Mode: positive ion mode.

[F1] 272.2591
strong (>30%): 272.2587 [C16H34NO2+ precursor]
medium (5-30%): 57.0704 [C4H9+] 58.0657 [C3H8N+] 104.0707 [C4H10NO2+] 254.2118
weak (<5%): 69.0704 [C5H9+] 71.0859 [C5H11+] 81.0699 [C6H9+] 85.1014 [C6H13+] 95.0857 [C7H11+] 109.1013 [C8H13+] 121.1013 [C9H13+] 135.1166 [C10H15+] 152.1435 191.1797 [C14H23+] 208.2060 [C14H26N+] 236.2010 237.1847
Interpretation: Ion formula C16H34NO2+; adduct and structure open. Observed at 7.1 min.

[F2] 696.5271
strong (>30%): 309.2792 [C20H37O2+]
medium (5-30%): 89.0599 [C4H9O2+] 133.0860 [C6H13O3+]
Interpretation: Tentatively CCCCCCCCC=CCCCCCCCC(=O)OCCOCCOCCOCCOCCOCCOCCOCCOCCO or a related isomer (C36H70O11, [M+NH4]+). Likely class: Fatty Acyls. Observed at 10.3 min.
Structure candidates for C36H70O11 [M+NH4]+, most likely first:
CCCCCCCCC=CCCCCCCCC(=O)OCCOCCOCCOCCOCCOCCOCCOCCOCCO (64%)
other (36%)

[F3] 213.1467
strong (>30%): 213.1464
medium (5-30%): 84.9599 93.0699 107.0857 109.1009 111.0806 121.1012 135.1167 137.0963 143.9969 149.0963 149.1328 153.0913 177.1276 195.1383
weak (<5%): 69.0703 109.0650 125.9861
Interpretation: Ion formula C10H22NaO3+; adduct and structure open. Another ion of the same compound would help confirm this. Observed at 5.4 min.

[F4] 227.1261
strong (>30%): 227.1257 [C10H20NaO4+ precursor]
medium (5-30%): 84.9599 90.9767 109.0648 [C7H9O+] 121.1012 [C9H13+] 123.0805 [C8H11O+] 149.0961 [C10H13O+] 163.1118 167.1071 [C10H15O2+] 169.0868 209.1169 209.1536
weak (<5%): 81.0700 [C6H9+] 95.0856 [C7H11+] 97.0649 [C6H9O+] 107.0856 [C8H11+] 163.0031 210.1861
Interpretation: Best ion formula, uncertain: C10H20NaO4+. This spectrum alone may not be enough to confirm it. Observed at 5.5 min.

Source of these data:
Source: Mus musculus
Acquired on: Q Exactive
Preparation in this study: Microflow LC on a Q Exactive.
Study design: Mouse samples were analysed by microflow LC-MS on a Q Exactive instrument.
Run details: method: microflow LC, Q Exactive
Study: 07192021 samples QE data
Tags: mouse
